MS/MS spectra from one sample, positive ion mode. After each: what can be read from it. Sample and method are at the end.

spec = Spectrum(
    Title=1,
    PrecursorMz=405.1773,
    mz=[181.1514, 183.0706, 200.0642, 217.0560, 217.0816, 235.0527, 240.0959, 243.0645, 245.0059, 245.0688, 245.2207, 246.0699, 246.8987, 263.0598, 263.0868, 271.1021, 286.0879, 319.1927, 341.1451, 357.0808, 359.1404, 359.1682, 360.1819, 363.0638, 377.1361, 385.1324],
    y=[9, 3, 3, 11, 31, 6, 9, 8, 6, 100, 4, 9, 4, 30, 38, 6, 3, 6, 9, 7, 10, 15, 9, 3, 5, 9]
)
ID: Formula candidates: C19H25N4O6+, score 0.10. Retention 1.4 min.

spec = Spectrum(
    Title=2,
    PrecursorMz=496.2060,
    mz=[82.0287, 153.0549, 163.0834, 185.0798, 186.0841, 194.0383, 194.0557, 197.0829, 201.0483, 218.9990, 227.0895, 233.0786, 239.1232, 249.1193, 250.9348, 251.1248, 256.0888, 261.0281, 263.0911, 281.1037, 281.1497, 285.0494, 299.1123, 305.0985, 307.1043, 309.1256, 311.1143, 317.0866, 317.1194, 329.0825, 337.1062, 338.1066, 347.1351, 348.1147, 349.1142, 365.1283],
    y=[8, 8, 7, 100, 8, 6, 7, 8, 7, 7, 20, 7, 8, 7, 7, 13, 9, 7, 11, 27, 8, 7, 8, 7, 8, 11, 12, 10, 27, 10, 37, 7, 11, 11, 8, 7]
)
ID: [M+NH4]+ of C20H30O13; a weak lead is Kelampayoside A, COc1cc(OC2OC(COC3OCC(O)(CO)C3O)C(O)C(O)C2O)cc(OC)c1OC or something close to it. A better scan would help confirm this. Estimated probability 0.52. Retention 2.3 min.
Chance of each structure for C20H30O13 [M+NH4]+: COc1cc(OC2OC(COC3OCC(O)C(O)C3O)C(O)C(O)C2O)cc(OC)c1OC, p=0.10 | COc1cc(OC2OC(COC3OC(CO)C(O)C3O)C(O)C(O)C2O)cc(OC)c1OC, p=0.05 | Kelampayoside A, COc1cc(OC2OC(COC3OCC(O)(CO)C3O)C(O)C(O)C2O)cc(OC)c1OC, p=0.05 | not listed, p=0.80
Fragment ions: 365.1283 C11H25O13+ | 349.1142 C14H21O10+ | 348.1147 C10H22NO12+ | 347.1351 C15H23O9+ | 317.1194 C14H21O8+ | 317.0866 C13H17O9+ | 307.1043 C12H19O9+ | 299.1123 C14H19O7+ | 263.0911 C14H15O5+ | 251.1248 C14H19O4+ | 233.0786 C13H13O4+ | 227.0895 C11H15O5+ | 218.9990 C3H7O11+ | 185.0798 C9H13O4+ | 153.0549 C8H9O3+

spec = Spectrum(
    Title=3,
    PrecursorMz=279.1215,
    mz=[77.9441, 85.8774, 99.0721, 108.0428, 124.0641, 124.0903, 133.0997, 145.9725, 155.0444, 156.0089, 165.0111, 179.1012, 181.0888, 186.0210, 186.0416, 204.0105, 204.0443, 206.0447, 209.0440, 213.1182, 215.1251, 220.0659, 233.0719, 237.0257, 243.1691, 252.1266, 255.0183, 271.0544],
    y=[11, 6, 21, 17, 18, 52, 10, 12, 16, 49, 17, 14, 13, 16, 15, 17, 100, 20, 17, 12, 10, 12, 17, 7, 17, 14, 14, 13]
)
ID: Ion formula probably C13H20NaO5+. Another ion of the same compound would help confirm this. Retention 2.4 min.

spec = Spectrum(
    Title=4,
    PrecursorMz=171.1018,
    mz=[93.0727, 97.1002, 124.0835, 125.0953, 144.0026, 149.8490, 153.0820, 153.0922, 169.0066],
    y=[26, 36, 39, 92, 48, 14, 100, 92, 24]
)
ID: Losses from the precursor: H2O to 153.0922. Fragments with one fitting formula: 97.1002 C7H13+. Retention 2.4 min.

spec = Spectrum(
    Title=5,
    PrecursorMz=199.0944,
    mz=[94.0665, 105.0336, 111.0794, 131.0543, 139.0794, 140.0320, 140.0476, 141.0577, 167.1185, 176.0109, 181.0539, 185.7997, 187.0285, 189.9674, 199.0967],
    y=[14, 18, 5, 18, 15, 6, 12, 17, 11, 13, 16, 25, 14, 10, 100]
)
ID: Ion formula probably C10H15O4+. A better scan would help confirm this. Retention 2.7 min.

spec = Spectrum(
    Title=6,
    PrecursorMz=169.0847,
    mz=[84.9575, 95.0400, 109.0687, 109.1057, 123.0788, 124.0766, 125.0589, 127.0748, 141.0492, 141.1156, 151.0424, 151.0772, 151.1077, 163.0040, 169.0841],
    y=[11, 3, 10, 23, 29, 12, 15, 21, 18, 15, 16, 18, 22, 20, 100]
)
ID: Ion formula probably C9H13O3+. Retention 2.7 min.

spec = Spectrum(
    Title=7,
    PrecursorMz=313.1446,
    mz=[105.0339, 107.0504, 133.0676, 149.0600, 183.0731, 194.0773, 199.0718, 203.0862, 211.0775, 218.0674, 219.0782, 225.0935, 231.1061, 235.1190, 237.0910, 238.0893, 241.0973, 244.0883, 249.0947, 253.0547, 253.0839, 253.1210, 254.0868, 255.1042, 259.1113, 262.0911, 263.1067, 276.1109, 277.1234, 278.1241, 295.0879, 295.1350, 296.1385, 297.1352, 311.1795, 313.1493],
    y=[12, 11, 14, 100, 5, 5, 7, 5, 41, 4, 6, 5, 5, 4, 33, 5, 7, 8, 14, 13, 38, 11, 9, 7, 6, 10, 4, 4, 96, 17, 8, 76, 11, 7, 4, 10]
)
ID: C19H21O4+; most likely C19H20O4 as [M+H]+. No structure assigned. Estimated probability 0.78. Retention 3.7 min.
Fragment ions: 295.1350 C19H19O3+ | 277.1234 C19H17O2+ | 259.1113 C19H15O+ | 255.1042 C16H15O3+ | 253.1210 C17H17O2+ | 253.0839 C16H13O3+ | 237.0910 C16H13O2+ | 225.0935 C15H13O2+ | 219.0782 C16H11O+ | 211.0775 C14H11O2+ | 203.0862 C16H11+ | 149.0600 C9H9O2+ | 107.0504 C7H7O+ | 105.0339 C7H5O+

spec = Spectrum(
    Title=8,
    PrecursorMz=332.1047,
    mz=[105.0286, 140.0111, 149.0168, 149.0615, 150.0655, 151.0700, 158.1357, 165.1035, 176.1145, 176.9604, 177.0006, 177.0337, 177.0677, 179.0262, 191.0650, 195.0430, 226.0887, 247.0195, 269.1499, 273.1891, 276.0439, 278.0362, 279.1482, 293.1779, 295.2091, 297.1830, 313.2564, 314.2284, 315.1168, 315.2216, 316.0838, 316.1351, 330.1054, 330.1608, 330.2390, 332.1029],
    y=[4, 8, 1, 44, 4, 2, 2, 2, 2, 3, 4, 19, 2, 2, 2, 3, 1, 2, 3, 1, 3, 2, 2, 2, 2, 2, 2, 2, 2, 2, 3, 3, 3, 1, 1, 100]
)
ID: Ion formula probably C12H24NNaO4PS+. Another ion of the same compound would help confirm this. Retention 4.5 min.

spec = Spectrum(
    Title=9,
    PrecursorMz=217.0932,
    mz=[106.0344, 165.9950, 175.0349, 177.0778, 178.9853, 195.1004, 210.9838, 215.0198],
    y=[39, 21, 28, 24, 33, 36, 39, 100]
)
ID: Ion formula probably C8H19NaO3P+. Another ion of the same compound would help confirm this. Retention 4.5 min.

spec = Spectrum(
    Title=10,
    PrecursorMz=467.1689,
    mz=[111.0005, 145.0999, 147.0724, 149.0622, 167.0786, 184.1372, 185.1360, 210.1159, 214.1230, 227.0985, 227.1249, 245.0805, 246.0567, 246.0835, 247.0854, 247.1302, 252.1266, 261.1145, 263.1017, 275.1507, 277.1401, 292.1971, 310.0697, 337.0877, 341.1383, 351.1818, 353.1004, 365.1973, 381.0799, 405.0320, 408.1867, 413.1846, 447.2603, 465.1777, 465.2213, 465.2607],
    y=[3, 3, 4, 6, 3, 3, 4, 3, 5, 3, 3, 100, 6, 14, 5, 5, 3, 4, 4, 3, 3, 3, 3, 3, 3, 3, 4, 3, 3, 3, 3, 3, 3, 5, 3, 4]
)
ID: [2M+Na]+ of C12H14O4, probably Diethyl phthalate, CCOC(=O)c1ccccc1C(=O)OCC. Another ion of the same compound would help confirm this. Estimated probability 0.89. Retention 4.7 min.

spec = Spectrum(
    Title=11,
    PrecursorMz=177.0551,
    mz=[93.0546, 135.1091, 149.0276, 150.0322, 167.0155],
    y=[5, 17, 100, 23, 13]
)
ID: The ion is C10H9O3+. A better scan would help confirm this. Retention 4.7 min.

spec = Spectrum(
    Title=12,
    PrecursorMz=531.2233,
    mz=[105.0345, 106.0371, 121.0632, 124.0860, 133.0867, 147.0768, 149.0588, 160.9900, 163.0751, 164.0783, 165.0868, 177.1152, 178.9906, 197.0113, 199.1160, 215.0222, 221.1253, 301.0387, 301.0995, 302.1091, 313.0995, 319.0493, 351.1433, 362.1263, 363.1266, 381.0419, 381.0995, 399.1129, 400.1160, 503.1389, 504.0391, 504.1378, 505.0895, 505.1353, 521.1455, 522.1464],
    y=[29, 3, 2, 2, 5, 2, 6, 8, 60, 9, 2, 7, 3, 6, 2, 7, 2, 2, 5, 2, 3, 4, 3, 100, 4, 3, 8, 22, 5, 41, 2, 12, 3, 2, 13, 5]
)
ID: Ion formula probably C28H35O10+. Some main peaks are unassigned, so the spectrum may be mixed. Retention 6.2 min.

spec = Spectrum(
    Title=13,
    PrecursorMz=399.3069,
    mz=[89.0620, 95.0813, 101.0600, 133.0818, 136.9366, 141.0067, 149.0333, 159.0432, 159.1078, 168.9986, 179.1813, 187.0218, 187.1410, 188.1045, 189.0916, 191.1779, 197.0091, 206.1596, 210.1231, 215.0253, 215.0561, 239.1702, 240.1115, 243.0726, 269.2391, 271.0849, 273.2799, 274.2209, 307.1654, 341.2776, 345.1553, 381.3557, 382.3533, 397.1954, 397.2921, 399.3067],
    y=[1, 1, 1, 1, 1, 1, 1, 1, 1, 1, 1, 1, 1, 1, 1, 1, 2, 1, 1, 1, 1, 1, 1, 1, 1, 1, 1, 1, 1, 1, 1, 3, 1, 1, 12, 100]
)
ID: Ion formula probably C21H44NaO5+. Another ion of the same compound would help confirm this. Retention 6.5 min.

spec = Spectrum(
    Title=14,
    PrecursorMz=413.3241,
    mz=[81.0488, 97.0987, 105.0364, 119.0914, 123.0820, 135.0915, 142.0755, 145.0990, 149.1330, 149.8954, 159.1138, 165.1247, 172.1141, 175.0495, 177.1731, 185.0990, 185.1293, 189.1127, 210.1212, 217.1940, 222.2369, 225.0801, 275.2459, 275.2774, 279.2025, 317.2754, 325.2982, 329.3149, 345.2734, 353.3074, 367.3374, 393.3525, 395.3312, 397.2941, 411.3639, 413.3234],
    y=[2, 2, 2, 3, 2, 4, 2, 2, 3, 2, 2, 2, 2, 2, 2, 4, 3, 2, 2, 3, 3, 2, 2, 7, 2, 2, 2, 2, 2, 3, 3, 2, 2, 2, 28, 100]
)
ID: Fragments with one fitting formula: 149.1330 C11H17+, 123.0820 C8H11O+. Retention 7.1 min.

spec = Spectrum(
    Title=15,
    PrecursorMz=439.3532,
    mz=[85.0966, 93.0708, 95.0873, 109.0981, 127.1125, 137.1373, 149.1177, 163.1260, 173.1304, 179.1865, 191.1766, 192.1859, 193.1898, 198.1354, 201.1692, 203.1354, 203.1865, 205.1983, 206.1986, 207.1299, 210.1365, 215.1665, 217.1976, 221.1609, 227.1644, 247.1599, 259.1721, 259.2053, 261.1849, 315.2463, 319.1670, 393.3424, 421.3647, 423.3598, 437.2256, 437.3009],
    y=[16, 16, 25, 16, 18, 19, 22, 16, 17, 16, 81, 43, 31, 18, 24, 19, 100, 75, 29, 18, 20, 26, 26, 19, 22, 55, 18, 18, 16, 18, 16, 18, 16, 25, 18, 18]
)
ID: Ion formula probably C30H47O2+. A better scan would help confirm this. Some main peaks are unassigned, so the spectrum may be mixed. Retention 7.2 min.

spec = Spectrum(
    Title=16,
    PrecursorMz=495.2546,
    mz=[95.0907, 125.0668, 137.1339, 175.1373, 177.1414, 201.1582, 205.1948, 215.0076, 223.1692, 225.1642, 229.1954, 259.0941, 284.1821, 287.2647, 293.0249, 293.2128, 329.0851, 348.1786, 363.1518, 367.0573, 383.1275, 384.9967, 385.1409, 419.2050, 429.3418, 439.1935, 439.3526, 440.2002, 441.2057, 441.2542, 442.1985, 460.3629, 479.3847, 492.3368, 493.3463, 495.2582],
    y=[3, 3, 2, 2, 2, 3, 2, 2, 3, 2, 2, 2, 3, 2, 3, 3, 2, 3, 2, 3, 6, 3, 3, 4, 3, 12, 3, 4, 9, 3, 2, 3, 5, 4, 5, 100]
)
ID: Losses from the precursor: C4H8 to 439.1935. Fragments with one fitting formula: 137.1339 C10H17+. Retention 7.3 min.

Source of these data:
Source given for the study: environmental samples
MS platform: maXis
Study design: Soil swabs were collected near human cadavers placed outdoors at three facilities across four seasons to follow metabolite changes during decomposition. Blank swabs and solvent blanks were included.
Material: soil swab near human cadaver
Method: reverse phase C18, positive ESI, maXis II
Treatment: cadaver decomposition
Setting: temperate forest facility
Data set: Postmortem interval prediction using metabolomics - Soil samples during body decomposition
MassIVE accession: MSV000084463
